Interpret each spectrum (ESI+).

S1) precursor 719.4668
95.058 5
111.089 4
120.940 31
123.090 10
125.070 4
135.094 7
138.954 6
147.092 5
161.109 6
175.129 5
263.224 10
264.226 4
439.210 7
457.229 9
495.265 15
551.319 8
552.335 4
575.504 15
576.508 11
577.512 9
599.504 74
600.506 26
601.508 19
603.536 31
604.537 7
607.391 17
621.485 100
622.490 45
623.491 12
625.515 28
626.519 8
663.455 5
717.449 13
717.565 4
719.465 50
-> Ion formula probably C39H69NaO8P+. Confidence 0.51. tR 7.0 min.
Peak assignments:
719.465 C39H69NaO8P+ precursor
621.485 C39H66NaO4+ loss of H3PO4
599.504 C37H68NaO4+

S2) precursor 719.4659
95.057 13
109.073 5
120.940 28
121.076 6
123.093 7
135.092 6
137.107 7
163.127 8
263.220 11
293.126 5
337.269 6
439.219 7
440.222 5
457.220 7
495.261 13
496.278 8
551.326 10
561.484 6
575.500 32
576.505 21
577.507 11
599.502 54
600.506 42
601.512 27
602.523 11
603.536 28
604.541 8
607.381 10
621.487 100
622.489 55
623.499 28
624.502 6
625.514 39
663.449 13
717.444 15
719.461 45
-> Ion formula probably C39H69NaO8P+. tR 7.0 min.

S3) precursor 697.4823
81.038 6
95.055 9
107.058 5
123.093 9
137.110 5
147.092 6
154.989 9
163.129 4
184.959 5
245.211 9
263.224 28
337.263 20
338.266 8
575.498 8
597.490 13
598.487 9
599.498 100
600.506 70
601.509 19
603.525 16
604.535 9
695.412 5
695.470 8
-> Composition C39H70O8P+; not identified further. tR 7.3 min.

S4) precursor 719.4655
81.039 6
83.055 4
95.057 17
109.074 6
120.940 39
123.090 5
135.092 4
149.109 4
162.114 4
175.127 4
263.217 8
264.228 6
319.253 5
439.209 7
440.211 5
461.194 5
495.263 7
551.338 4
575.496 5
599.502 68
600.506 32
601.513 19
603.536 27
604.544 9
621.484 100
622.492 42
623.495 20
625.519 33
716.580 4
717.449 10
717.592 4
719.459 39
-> Ion formula probably C39H69NaO8P+. Confidence 0.51. tR 7.5 min.
Peak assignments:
719.459 C39H69NaO8P+ precursor
622.492 C39H67NaO4+•
621.484 C39H66NaO4+ loss of H3PO4
599.502 C37H68NaO4+

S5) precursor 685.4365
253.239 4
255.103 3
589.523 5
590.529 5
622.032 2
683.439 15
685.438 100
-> Composition C42H63NaO4P+; not identified further. Another ion of the same compound would help confirm this. tR 6.7 min.

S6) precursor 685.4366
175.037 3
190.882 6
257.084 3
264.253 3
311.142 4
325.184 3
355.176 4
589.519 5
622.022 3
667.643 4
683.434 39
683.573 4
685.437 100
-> Composition C42H63NaO4P+; not identified further. Another ion of the same compound would help confirm this. tR 7.3 min.

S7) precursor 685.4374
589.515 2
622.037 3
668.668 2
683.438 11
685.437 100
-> Composition C42H63NaO4P+; not identified further. Another ion of the same compound would help confirm this. tR 7.2 min.

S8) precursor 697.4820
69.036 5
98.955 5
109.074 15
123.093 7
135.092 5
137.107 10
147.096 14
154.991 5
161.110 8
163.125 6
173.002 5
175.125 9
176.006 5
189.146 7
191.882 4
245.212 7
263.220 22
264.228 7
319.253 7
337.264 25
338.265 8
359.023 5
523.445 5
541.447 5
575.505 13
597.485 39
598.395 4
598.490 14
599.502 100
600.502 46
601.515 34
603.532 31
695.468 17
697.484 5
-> C39H70O8P+; most likely C39H69O8P as [M+H]+. No structure assigned. tR 7.1 min.

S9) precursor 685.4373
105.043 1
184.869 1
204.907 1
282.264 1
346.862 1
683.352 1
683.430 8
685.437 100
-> Composition C42H63NaO4P+; not identified further. Another ion of the same compound would help confirm this. tR 7.2 min.

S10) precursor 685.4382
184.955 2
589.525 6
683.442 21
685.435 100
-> Composition C42H63NaO4P+; not identified further. Another ion of the same compound would help confirm this. tR 6.7 min.

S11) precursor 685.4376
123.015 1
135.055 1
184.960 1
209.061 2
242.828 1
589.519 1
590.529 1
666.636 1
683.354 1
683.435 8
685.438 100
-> Composition C42H63NaO4P+; not identified further. Another ion of the same compound would help confirm this. tR 7.2 min.

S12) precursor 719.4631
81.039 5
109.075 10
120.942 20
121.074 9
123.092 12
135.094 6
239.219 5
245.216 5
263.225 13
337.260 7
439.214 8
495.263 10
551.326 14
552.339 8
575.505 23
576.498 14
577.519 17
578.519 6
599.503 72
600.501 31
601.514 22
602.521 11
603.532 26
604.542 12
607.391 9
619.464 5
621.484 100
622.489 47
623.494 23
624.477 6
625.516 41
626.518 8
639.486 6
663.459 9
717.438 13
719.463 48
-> Ion formula probably C39H69NaO8P+. tR 6.9 min.

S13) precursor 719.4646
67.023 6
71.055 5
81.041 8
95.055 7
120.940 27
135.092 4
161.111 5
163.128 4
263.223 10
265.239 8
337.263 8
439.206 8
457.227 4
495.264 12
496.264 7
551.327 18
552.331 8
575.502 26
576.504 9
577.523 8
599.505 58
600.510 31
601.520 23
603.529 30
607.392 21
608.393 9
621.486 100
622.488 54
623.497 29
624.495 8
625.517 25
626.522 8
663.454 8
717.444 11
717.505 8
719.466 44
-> C39H69NaO8P+; most likely C39H69O8P as [M+Na]+. No structure assigned. tR 7.0 min.

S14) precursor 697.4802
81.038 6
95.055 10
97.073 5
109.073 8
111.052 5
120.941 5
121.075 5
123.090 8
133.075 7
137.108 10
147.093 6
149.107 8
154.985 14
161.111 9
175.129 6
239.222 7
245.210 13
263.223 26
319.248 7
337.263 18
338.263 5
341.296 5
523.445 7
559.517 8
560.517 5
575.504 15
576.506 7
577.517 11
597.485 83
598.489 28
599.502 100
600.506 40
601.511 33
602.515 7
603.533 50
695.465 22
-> C39H70O8P+; most likely C39H69O8P as [M+H]+. No structure assigned. Class: Glycerophospholipids. Confidence 0.90. tR 7.0 min.
Peak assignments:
599.502 C39H67O4+ loss of H3PO4
597.485 C39H65O4+ loss of H5O4P
577.517 C37H69O4+
575.504 C37H67O4+
319.248 C17H35O5+
263.223 C14H31O4+
245.210 C14H29O3+

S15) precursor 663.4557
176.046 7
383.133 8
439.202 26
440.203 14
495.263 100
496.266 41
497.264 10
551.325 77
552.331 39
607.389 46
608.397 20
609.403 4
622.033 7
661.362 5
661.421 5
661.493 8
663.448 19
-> Ion formula probably C42H64O4P+. The call may need more than this one scan. tR 7.2 min.

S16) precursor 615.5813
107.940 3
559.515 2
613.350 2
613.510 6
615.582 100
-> Reads as inorganic or metal-containing ion. Confidence 0.65. tR 7.5 min.

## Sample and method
Mass spectrometer: impact HD
Sample: run type: blank
Data set: Mount Pisgah Mushrooms 2019 Samples
